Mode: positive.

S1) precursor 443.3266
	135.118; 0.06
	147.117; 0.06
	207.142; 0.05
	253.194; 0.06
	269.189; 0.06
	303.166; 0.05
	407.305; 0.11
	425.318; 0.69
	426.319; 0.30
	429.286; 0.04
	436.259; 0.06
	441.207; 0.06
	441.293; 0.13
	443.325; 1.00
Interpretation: Ion formula probably C27H43N2O3+. tR 5.2 min.

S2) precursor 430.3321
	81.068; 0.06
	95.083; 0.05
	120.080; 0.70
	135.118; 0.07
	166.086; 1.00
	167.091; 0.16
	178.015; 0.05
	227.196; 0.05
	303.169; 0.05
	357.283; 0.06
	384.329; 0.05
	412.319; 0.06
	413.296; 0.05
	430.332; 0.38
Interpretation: The ion is C27H44NO3+. A better scan would help confirm this. Confidence 0.98. tR 6.5 min.
Peak assignments: 430.332 C27H44NO3+ (precursor); 412.319 C27H42NO2+ (loss of H2O); 166.086 C9H12NO2+; 135.118 C10H15+; 120.080 C8H10N+

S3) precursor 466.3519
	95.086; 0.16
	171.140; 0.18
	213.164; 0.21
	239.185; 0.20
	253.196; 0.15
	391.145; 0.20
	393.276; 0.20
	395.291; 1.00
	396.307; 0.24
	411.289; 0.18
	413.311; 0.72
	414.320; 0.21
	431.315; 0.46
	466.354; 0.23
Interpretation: The ion is C27H48NO5+. tR 5.2 min.

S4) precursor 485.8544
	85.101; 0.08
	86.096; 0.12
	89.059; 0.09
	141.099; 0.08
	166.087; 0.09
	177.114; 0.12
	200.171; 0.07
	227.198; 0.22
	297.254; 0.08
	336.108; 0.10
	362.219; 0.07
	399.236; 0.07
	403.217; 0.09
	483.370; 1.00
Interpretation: Small ions: 89.059 C4H9O2+, 86.096 C5H12N+, 85.101 C6H13+. No confident formula. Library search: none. tR 8.3 min.

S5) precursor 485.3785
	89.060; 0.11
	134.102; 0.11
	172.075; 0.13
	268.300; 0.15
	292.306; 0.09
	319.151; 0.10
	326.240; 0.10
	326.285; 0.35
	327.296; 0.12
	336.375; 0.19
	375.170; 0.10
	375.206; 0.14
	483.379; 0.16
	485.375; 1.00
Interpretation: No confident formula. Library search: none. tR 8.6 min.

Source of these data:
Sample origin: Homo sapiens
Acquired on: maXis
Study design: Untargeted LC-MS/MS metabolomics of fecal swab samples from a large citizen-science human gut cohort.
Clinical group: unhealthy (not otherwise specified)
Extract: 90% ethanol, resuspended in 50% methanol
Material: feces
Project: AmericanGut3K dataset
